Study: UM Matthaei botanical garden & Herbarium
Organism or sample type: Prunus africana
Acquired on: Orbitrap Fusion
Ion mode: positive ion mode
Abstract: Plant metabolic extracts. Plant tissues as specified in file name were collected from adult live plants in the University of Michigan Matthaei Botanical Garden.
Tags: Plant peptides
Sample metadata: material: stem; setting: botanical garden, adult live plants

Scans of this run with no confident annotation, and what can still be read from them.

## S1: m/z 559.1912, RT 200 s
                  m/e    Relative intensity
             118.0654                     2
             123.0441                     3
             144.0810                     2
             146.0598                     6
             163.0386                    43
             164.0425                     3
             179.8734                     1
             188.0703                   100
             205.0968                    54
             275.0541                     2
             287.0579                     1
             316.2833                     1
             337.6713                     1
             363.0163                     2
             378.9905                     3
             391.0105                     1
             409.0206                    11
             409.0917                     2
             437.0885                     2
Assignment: Tentative formulas, best first: C27H31N2O11+, score 0.30. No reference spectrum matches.

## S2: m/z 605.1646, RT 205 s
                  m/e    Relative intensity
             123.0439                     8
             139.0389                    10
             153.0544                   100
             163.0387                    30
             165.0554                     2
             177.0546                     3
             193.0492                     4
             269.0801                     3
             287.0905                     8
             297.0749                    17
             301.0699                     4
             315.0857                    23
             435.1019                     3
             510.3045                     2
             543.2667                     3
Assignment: Ion C32H29O12+, likely [M+H]+ of C32H28O12; structure open. Likely class: Flavonoids.
Peaks: 123.0439 C7H7O2+ | 139.0389 C7H7O3+ | 153.0544 C8H9O3+ | 163.0387 C9H7O3+ | 193.0492 C10H9O4+ | 297.0749 C17H13O5+ | 315.0857 C17H15O6+

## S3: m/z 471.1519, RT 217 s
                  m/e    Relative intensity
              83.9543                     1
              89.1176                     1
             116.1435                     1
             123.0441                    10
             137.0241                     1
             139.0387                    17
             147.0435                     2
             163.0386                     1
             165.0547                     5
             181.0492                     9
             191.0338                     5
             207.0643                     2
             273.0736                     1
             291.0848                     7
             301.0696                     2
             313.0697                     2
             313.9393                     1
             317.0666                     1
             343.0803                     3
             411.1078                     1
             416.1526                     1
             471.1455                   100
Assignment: Small ions: 139.0387 C7H7O3+, 123.0441 C7H7O2+. No formula scored well. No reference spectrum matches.

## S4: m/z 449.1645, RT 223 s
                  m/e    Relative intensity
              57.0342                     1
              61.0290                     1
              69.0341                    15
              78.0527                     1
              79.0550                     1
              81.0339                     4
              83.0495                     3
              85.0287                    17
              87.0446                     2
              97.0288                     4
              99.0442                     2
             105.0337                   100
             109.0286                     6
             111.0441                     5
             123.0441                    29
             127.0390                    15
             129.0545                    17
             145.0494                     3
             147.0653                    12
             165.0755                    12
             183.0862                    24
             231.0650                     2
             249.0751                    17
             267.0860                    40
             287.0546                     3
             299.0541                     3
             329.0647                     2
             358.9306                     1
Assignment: [M+H]+ of C19H28O12; a weak lead is O=C(OCC1OC(OCC(O)C(O)C(O)C(O)CO)C(O)C(O)C1O)c1ccccc1 or something close to it. Likely class: Fatty Acyls.
Peaks: 69.0341 C4H5O+ | 85.0287 C4H5O2+ | 105.0337 C7H5O+ | 109.0286 C6H5O2+ | 111.0441 C6H7O2+ | 123.0441 C7H7O2+ | 127.0390 C6H7O3+ | 129.0545 C6H9O3+ | 147.0653 C6H11O4+ | 165.0755 C6H13O5+ | 183.0862 C6H15O6+ | 267.0860 C13H15O6+
Possible structures for C19H28O12 [M+H]+ (probability): O=C(OCC1OC(OCC(O)C(O)C(O)C(O)CO)C(O)C(O)C1O)c1ccccc1: 0.38 | O=C(OCC1OC(OC(C(O)CO)C(O)C(O)CO)C(O)C(O)C1O)c1ccccc1 (in silico): 0.03 | none of these: 0.59

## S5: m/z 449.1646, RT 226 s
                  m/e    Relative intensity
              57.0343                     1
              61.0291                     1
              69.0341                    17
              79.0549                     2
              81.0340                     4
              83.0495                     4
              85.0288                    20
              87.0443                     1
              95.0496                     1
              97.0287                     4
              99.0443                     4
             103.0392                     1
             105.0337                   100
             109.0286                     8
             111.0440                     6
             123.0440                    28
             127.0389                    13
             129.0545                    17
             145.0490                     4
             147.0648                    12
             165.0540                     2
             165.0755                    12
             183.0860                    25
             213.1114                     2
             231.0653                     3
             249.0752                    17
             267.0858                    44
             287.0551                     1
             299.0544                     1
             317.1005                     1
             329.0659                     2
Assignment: [M+H]+ of C19H28O12; a weak lead is O=C(OCC1OC(OCC(O)C(O)C(O)C(O)CO)C(O)C(O)C1O)c1ccccc1 or something close to it.
Peaks: 69.0341 C4H5O+ | 81.0340 C5H5O+ | 85.0288 C4H5O2+ | 105.0337 C7H5O+ | 109.0286 C6H5O2+ | 111.0440 C6H7O2+ | 123.0440 C7H7O2+ | 127.0389 C6H7O3+ | 129.0545 C6H9O3+ | 147.0648 C6H11O4+ | 165.0755 C6H13O5+ | 183.0860 C6H15O6+ | 267.0858 C13H15O6+
Possible structures for C19H28O12 [M+H]+ (probability): O=C(OCC1OC(OCC(O)C(O)C(O)C(O)CO)C(O)C(O)C1O)c1ccccc1: 0.38 | O=C(OCC1OC(OC(C(O)CO)C(O)C(O)CO)C(O)C(O)C1O)c1ccccc1 (in silico): 0.03 | none of these: 0.59

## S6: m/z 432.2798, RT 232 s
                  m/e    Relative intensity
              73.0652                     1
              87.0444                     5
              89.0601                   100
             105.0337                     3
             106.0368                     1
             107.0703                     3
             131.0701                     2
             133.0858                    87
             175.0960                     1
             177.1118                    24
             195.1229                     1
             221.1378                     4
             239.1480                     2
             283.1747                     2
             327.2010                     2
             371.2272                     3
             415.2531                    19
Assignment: Likely Nonaethylene glycol, OCCOCCOCCOCCOCCOCCOCCOCCOCCO (C18H38O10, [M+NH4]+). Likely class: Organooxygen compounds.
Peaks: 87.0444 C4H7O2+ | 89.0601 C4H9O2+ from *CCOCCO | 133.0858 C6H13O3+ from *CCOCCOCCO | 177.1118 C8H17O4+ from *CCOCCOCCOCCO | 415.2531 C18H39O10+ loss of NH3
Possible structures for C18H38O10 [M+NH4]+ (probability): Nonaethylene glycol, OCCOCCOCCOCCOCCOCCOCCOCCOCCO: 0.88 | none of these: 0.12

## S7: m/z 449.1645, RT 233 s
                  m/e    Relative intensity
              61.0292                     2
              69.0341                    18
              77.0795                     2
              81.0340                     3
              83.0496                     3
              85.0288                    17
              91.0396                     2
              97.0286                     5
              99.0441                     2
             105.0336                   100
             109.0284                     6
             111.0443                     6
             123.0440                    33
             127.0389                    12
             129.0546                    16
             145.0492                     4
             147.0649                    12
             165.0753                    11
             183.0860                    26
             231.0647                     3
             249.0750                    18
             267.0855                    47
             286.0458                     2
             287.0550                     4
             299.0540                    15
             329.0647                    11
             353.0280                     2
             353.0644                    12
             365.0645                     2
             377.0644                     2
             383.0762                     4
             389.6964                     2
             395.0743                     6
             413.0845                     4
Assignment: [M+H]+ of C19H28O12; a weak lead is O=C(OCC1OC(OCC(O)C(O)C(O)C(O)CO)C(O)C(O)C1O)c1ccccc1 or something close to it. Likely class: Fatty Acyls.
Peaks: 69.0341 C4H5O+ | 85.0288 C4H5O2+ | 97.0286 C5H5O2+ | 105.0336 C7H5O+ | 109.0284 C6H5O2+ | 111.0443 C6H7O2+ | 123.0440 C7H7O2+ | 127.0389 C6H7O3+ | 129.0546 C6H9O3+ | 145.0492 C6H9O4+ | 147.0649 C6H11O4+ | 165.0753 C6H13O5+ | 183.0860 C6H15O6+ | 267.0855 C13H15O6+
Possible structures for C19H28O12 [M+H]+ (probability): O=C(OCC1OC(OCC(O)C(O)C(O)C(O)CO)C(O)C(O)C1O)c1ccccc1: 0.38 | O=C(OCC1OC(OC(C(O)CO)C(O)C(O)CO)C(O)C(O)C1O)c1ccccc1 (in silico): 0.03 | none of these: 0.59

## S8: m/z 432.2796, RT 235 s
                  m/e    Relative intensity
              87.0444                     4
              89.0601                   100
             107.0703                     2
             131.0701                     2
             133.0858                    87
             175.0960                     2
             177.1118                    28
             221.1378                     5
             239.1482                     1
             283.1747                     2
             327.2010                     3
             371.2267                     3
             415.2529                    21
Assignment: Likely Nonaethylene glycol, OCCOCCOCCOCCOCCOCCOCCOCCOCCO (C18H38O10, [M+NH4]+). Likely class: Organooxygen compounds.
Peaks: 89.0601 C4H9O2+ from *CCOCCO | 133.0858 C6H13O3+ from *CCOCCOCCO | 177.1118 C8H17O4+ from *CCOCCOCCOCCO | 221.1378 C10H21O5+ from *CCOCCOCCOCCOCCO | 415.2529 C18H39O10+ loss of NH3
Possible structures for C18H38O10 [M+NH4]+ (probability): Nonaethylene glycol, OCCOCCOCCOCCOCCOCCOCCOCCOCCO: 0.88 | none of these: 0.12

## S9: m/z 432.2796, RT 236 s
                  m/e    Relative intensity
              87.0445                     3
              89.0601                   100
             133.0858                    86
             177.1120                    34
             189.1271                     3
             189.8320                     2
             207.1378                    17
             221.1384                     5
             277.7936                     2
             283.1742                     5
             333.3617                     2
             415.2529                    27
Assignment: Likely Nonaethylene glycol, OCCOCCOCCOCCOCCOCCOCCOCCOCCO (C18H38O10, [M+NH4]+). Likely class: Organooxygen compounds.
Peaks: 89.0601 C4H9O2+ from *CCOCCO | 133.0858 C6H13O3+ from *CCOCCOCCO | 177.1120 C8H17O4+ from *CCOCCOCCOCCO | 207.1378 C13H19O2+ | 221.1384 C10H21O5+ from *CCOCCOCCOCCOCCO | 415.2529 C18H39O10+ loss of NH3
Possible structures for C18H38O10 [M+NH4]+ (probability): Nonaethylene glycol, OCCOCCOCCOCCOCCOCCOCCOCCOCCO: 0.87 | none of these: 0.13

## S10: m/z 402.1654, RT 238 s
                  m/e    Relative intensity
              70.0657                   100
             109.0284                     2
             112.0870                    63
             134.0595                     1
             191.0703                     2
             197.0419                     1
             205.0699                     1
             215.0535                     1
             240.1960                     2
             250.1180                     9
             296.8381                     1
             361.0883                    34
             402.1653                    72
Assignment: Ion formula probably C20H24N3O6+.
Peaks: 70.0657 C4H8N+ | 112.0870 C5H10N3+ | 250.1180 C12H16N3O3+ | 402.1653 precursor

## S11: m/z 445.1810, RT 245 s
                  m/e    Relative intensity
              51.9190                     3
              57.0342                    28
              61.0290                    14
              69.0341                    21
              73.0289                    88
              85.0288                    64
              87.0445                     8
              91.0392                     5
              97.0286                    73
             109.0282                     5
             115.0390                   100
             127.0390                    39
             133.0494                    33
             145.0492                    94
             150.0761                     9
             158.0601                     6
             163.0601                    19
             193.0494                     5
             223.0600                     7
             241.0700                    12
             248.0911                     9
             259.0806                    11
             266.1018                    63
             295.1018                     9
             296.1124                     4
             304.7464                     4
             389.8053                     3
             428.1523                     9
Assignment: [M+NH4]+ of C19H25NO10; a weak lead is Vicianin, N#CC(OC1OC(COC2OCC(O)C(O)C2O)C(O)C(O)C1O)c1ccccc1 or something close to it.
Peaks: 57.0342 C3H5O+ | 61.0290 C2H5O2+ | 69.0341 C4H5O+ | 73.0289 C3H5O2+ | 85.0288 C4H5O2+ | 87.0445 C4H7O2+ | 91.0392 C3H7O3+ | 97.0286 C5H5O2+ | 109.0282 C6H5O2+ | 115.0390 C5H7O3+ | 127.0390 C6H7O3+ | 133.0494 C5H9O4+ | 145.0492 C6H9O4+ | 150.0761 C5H12NO4+ | 158.0601 C10H8NO+ | 163.0601 C6H11O5+ | 193.0494 C10H9O4+ | 223.0600 C11H11O5+ | 241.0700 C11H13O6+ | 248.0911 C13H14NO4+ | 259.0806 C11H15O7+ | 266.1018 C13H16NO5+ | 295.1018 C11H19O9+ | 296.1124 C14H18NO6+
Possible structures for C19H25NO10 [M+NH4]+ (probability): Vicianin, N#CC(OC1OC(COC2OCC(O)C(O)C2O)C(O)C(O)C1O)c1ccccc1: 0.38 | N#CCc1ccc(OC2OC(COC3OCC(O)C(O)C3O)C(O)C(O)C2O)cc1 (in silico): 0.04 | none of these: 0.58

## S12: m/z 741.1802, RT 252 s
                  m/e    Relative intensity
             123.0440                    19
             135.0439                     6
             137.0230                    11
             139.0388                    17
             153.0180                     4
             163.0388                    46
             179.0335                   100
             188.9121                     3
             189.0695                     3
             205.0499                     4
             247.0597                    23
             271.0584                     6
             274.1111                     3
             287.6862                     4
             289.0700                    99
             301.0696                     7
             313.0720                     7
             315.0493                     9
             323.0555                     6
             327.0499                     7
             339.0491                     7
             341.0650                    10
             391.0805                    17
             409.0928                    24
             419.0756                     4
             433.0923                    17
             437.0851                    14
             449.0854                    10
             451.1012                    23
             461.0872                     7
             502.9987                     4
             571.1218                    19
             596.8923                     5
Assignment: Likely cinchonain IIa, O=C1CC(c2ccc(O)c(O)c2)c2c(cc(O)c3c2OC(c2ccc(O)c(O)c2)C(O)C3c2c(O)cc(O)c3c2OC(c2ccc(O)c(O)c2)C(O)C3)O1 (C39H32O15, [M+H]+).
Peaks: 123.0440 C7H7O2+ | 135.0439 C8H7O2+ | 137.0230 C7H5O3+ | 139.0388 C7H7O3+ | 163.0388 C9H7O3+ | 179.0335 C9H7O4+ | 247.0597 C13H11O5+ | 289.0700 C15H13O6+ from *c1c(O)cc(O)c2c1OC(c1ccc(O)c(O)c1)C(O)C2 | 315.0493 C16H11O7+ | 323.0555 C18H11O6+ | 327.0499 C17H11O7+ | 339.0491 C18H11O7+ | 341.0650 C18H13O7+ | 391.0805 C22H15O7+ | 409.0928 C22H17O8+ | 419.0756 C23H15O8+ | 433.0923 C24H17O8+ | 449.0854 C24H17O9+ | 451.1012 C24H19O9+ | 461.0872 C25H17O9+ | 571.1218 C31H23O11+
Possible structures for C39H32O15 [M+H]+ (probability): cinchonain IIa, O=C1CC(c2ccc(O)c(O)c2)c2c(cc(O)c3c2OC(c2ccc(O)c(O)c2)C(O)C3c2c(O)cc(O)c3c2OC(c2ccc(O)c(O)c2)C(O)C3)O1: 0.75 | none of these: 0.25

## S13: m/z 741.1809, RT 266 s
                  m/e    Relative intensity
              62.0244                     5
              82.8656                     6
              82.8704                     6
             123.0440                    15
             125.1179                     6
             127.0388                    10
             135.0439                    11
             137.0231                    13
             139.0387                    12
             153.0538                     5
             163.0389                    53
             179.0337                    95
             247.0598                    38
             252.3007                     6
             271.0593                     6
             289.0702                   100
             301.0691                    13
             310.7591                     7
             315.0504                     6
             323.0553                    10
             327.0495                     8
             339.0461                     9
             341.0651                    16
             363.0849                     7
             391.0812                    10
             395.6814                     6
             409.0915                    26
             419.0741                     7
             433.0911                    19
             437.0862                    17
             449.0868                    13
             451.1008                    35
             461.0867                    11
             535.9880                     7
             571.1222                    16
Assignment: Likely cinchonain IIa, O=C1CC(c2ccc(O)c(O)c2)c2c(cc(O)c3c2OC(c2ccc(O)c(O)c2)C(O)C3c2c(O)cc(O)c3c2OC(c2ccc(O)c(O)c2)C(O)C3)O1 (C39H32O15, [M+H]+). Likely class: Flavonoids.
Peaks: 123.0440 C7H7O2+ | 127.0388 C6H7O3+ | 135.0439 C8H7O2+ | 137.0231 C7H5O3+ | 139.0387 C7H7O3+ | 153.0538 C8H9O3+ | 163.0389 C9H7O3+ | 179.0337 C9H7O4+ | 247.0598 C13H11O5+ | 271.0593 C15H11O5+ | 289.0702 C15H13O6+ from *c1c(O)cc(O)c2c1OC(c1ccc(O)c(O)c1)C(O)C2 | 315.0504 C16H11O7+ | 323.0553 C18H11O6+ | 327.0495 C17H11O7+ | 341.0651 C18H13O7+ | 391.0812 C22H15O7+ | 409.0915 C22H17O8+ | 433.0911 C24H17O8+ | 437.0862 C23H17O9+ | 449.0868 C24H17O9+ | 461.0867 C25H17O9+ | 571.1222 C31H23O11+
Possible structures for C39H32O15 [M+H]+ (probability): cinchonain IIa, O=C1CC(c2ccc(O)c(O)c2)c2c(cc(O)c3c2OC(c2ccc(O)c(O)c2)C(O)C3c2c(O)cc(O)c3c2OC(c2ccc(O)c(O)c2)C(O)C3)O1: 0.75 | none of these: 0.25

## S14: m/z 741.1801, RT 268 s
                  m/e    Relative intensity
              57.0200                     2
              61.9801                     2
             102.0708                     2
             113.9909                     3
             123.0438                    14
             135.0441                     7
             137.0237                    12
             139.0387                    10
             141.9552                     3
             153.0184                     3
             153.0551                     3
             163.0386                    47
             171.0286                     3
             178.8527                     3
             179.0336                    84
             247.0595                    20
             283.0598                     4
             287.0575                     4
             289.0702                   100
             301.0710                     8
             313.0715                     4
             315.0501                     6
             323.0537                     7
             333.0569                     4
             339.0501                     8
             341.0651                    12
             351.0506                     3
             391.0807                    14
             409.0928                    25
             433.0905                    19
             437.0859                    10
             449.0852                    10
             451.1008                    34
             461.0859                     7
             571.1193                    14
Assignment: Likely cinchonain IIa, O=C1CC(c2ccc(O)c(O)c2)c2c(cc(O)c3c2OC(c2ccc(O)c(O)c2)C(O)C3c2c(O)cc(O)c3c2OC(c2ccc(O)c(O)c2)C(O)C3)O1 (C39H32O15, [M+H]+).
Peaks: 123.0438 C7H7O2+ | 135.0441 C8H7O2+ | 137.0237 C7H5O3+ | 139.0387 C7H7O3+ | 163.0386 C9H7O3+ | 179.0336 C9H7O4+ | 247.0595 C13H11O5+ | 289.0702 C15H13O6+ from *c1c(O)cc(O)c2c1OC(c1ccc(O)c(O)c1)C(O)C2 | 301.0710 C16H13O6+ | 315.0501 C16H11O7+ | 339.0501 C18H11O7+ | 341.0651 C18H13O7+ | 391.0807 C22H15O7+ | 409.0928 C22H17O8+ | 433.0905 C24H17O8+ | 437.0859 C23H17O9+ | 461.0859 C25H17O9+
Possible structures for C39H32O15 [M+H]+ (probability): cinchonain IIa, O=C1CC(c2ccc(O)c(O)c2)c2c(cc(O)c3c2OC(c2ccc(O)c(O)c2)C(O)C3c2c(O)cc(O)c3c2OC(c2ccc(O)c(O)c2)C(O)C3)O1: 0.75 | none of these: 0.25

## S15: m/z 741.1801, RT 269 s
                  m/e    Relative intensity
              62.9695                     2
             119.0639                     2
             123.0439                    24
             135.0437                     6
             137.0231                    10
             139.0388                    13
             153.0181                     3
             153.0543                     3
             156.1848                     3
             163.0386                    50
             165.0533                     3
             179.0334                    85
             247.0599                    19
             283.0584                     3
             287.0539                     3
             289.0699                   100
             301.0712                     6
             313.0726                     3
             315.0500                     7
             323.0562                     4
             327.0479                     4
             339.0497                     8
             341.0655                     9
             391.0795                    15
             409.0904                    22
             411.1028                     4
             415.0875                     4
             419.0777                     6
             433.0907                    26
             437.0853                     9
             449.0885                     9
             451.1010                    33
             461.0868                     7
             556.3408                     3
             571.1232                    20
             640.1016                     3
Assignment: Likely cinchonain IIa, O=C1CC(c2ccc(O)c(O)c2)c2c(cc(O)c3c2OC(c2ccc(O)c(O)c2)C(O)C3c2c(O)cc(O)c3c2OC(c2ccc(O)c(O)c2)C(O)C3)O1 (C39H32O15, [M+H]+).
Peaks: 123.0439 C7H7O2+ | 135.0437 C8H7O2+ | 137.0231 C7H5O3+ | 139.0388 C7H7O3+ | 163.0386 C9H7O3+ | 179.0334 C9H7O4+ | 247.0599 C13H11O5+ | 289.0699 C15H13O6+ from *c1c(O)cc(O)c2c1OC(c1ccc(O)c(O)c1)C(O)C2 | 301.0712 C16H13O6+ | 315.0500 C16H11O7+ | 339.0497 C18H11O7+ | 341.0655 C18H13O7+ | 419.0777 C23H15O8+ | 433.0907 C24H17O8+ | 449.0885 C24H17O9+ | 451.1010 C24H19O9+ | 461.0868 C25H17O9+ | 571.1232 C31H23O11+
Possible structures for C39H32O15 [M+H]+ (probability): cinchonain IIa, O=C1CC(c2ccc(O)c(O)c2)c2c(cc(O)c3c2OC(c2ccc(O)c(O)c2)C(O)C3c2c(O)cc(O)c3c2OC(c2ccc(O)c(O)c2)C(O)C3)O1: 0.75 | none of these: 0.25
